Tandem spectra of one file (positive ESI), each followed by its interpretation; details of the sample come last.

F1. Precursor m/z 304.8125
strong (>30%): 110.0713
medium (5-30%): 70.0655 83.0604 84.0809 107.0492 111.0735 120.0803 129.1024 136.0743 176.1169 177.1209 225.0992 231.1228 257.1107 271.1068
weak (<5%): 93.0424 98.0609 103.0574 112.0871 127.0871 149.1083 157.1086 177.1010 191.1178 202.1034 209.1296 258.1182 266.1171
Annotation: Low-mass fragments fit 84.0809 C5H10N+, 83.0604 C4H7N2+, 70.0655 C4H8N+. No formula scored well. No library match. tR 2.4 min.

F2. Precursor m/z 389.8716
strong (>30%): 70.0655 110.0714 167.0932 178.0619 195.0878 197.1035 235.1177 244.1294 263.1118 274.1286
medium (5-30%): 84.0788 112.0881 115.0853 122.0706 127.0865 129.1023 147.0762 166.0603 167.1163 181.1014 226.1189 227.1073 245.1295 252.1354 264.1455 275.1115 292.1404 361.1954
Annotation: Low-mass fragments fit 167.0932 C7H11N4O+, 129.1023 C6H13N2O+, 127.0865 C6H11N2O+, 110.0714 C5H8N3+, 70.0655 C4H8N+. No formula scored well. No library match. tR 2.4 min.

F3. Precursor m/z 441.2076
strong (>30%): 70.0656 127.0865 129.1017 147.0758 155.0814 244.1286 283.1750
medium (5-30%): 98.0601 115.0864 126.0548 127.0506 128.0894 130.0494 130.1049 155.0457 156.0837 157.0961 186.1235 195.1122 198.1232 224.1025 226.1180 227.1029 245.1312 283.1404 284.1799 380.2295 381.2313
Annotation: Low-mass fragments fit 155.0457 C6H7N2O3+, 127.0865 C6H11N2O+, 127.0506 C5H7N2O2+, 126.0548 C6H8NO2+, 98.0601 C5H8NO+, 70.0656 C4H8N+. No formula scored well. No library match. tR 2.4 min.

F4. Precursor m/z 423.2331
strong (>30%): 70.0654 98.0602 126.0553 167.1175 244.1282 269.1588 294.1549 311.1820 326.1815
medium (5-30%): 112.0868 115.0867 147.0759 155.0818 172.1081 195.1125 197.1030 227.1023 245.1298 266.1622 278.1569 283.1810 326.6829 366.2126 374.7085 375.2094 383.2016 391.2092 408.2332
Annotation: Low-mass fragments fit 172.1081 C7H14N3O2+, 155.0818 C7H11N2O2+, 126.0553 C6H8NO2+, 115.0867 C5H11N2O+, 112.0868 C5H10N3+, 98.0602 C5H8NO+, 70.0654 C4H8N+. No formula scored well. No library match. tR 2.4 min.

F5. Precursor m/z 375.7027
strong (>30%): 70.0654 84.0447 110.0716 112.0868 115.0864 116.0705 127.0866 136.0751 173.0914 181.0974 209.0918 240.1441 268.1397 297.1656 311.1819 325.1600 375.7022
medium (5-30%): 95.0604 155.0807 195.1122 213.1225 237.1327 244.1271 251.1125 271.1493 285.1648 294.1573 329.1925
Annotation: Low-mass fragments fit 127.0866 C6H11N2O+, 116.0705 C5H10NO2+, 112.0868 C5H10N3+, 110.0716 C5H8N3+, 95.0604 C5H7N2+, 84.0447 C4H6NO+, 70.0654 C4H8N+. No formula scored well. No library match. tR 2.4 min.

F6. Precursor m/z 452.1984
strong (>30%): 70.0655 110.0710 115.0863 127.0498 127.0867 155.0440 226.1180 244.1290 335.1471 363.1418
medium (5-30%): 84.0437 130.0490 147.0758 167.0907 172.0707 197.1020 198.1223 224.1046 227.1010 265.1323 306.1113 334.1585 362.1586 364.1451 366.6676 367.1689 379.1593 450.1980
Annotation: Low-mass fragments fit 127.0867 C6H11N2O+, 70.0655 C4H8N+. No formula scored well. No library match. tR 2.4 min.

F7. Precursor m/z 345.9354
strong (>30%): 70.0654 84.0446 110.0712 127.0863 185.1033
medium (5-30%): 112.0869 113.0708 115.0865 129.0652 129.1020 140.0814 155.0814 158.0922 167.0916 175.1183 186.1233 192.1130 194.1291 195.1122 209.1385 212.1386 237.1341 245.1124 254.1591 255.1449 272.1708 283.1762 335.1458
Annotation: Low-mass fragments fit 115.0865 C5H11N2O+, 113.0708 C5H9N2O+, 112.0869 C5H10N3+, 110.0712 C5H8N3+, 84.0446 C4H6NO+, 70.0654 C4H8N+. No formula scored well. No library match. tR 2.4 min.

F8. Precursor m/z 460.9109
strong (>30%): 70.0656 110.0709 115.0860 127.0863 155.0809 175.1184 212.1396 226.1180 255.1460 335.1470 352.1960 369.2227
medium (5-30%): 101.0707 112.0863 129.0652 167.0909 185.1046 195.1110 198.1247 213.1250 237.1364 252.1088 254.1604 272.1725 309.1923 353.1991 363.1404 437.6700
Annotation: Low-mass fragments fit 101.0707 C4H9N2O+, 70.0656 C4H8N+. No formula scored well. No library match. tR 2.4 min.

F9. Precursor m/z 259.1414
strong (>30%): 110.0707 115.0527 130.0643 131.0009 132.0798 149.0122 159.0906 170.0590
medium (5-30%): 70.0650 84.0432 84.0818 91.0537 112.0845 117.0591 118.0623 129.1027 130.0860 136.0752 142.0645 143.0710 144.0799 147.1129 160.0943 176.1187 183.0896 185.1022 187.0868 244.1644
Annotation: Low-mass fragments fit 147.1129 C6H15N2O2+, 129.1027 C6H13N2O+, 70.0650 C4H8N+. No formula scored well. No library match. tR 2.4 min.

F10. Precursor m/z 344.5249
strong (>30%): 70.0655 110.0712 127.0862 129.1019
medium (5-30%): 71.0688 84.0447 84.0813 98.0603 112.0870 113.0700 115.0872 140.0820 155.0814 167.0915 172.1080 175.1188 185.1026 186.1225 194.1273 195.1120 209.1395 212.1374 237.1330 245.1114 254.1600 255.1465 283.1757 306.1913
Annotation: Low-mass fragments fit 140.0820 C6H10N3O+, 115.0872 C5H11N2O+, 112.0870 C5H10N3+, 110.0712 C5H8N3+, 98.0603 C5H8NO+, 84.0813 C5H10N+, 84.0447 C4H6NO+, 70.0655 C4H8N+. No formula scored well. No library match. tR 2.5 min.

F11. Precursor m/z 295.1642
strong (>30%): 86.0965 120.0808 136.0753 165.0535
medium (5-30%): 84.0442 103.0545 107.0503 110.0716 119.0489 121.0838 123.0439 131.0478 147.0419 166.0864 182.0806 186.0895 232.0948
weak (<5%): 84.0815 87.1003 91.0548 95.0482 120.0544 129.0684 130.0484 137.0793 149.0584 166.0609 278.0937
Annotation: Low-mass fragments fit 120.0808 C8H10N+, 110.0716 C5H8N3+, 103.0545 C8H7+, 86.0965 C5H12N+, 84.0442 C4H6NO+. No formula scored well. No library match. tR 2.5 min.

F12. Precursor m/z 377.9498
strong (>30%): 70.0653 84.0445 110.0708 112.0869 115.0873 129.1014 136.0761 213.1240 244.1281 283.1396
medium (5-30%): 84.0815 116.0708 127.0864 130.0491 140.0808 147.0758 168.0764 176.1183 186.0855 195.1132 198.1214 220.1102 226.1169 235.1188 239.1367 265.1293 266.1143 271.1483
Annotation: Low-mass fragments fit 136.0761 C8H10NO+, 116.0708 C5H10NO2+, 115.0873 C5H11N2O+, 112.0869 C5H10N3+, 84.0815 C5H10N+, 84.0445 C4H6NO+, 70.0653 C4H8N+. No formula scored well. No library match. tR 2.5 min.

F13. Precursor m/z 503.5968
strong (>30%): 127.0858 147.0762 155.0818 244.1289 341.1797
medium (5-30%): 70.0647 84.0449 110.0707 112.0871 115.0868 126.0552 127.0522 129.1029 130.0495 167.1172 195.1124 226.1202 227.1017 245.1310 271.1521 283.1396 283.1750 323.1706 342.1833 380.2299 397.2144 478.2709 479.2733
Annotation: Low-mass fragments fit 155.0818 C7H11N2O2+, 129.1029 C6H13N2O+, 126.0552 C6H8NO2+, 115.0868 C5H11N2O+, 112.0871 C5H10N3+, 84.0449 C4H6NO+. No formula scored well. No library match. tR 2.5 min.

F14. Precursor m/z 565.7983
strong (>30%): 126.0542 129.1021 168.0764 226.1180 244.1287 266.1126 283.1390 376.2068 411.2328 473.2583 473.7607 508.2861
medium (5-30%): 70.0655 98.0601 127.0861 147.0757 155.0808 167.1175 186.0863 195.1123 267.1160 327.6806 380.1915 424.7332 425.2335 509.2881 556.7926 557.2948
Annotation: Low-mass fragments fit 129.1021 C6H13N2O+, 98.0601 C5H8NO+, 70.0655 C4H8N+. No formula scored well. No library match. tR 2.5 min.

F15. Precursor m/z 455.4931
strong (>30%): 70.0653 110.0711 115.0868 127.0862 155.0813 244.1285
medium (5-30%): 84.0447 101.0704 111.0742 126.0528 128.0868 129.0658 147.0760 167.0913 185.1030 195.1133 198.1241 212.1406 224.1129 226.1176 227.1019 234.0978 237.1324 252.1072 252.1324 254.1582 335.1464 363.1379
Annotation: Low-mass fragments fit 129.0658 C5H9N2O2+, 115.0868 C5H11N2O+, 110.0711 C5H8N3+, 84.0447 C4H6NO+, 70.0653 C4H8N+. No formula scored well. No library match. tR 2.5 min.

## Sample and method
Species: Homo sapiens
MS platform: maXis
Study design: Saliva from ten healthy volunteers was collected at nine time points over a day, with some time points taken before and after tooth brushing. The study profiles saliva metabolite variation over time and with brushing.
Extract: methanol
Material: saliva
Time: time point 6
Title: SEED - Saliva Metabolomics
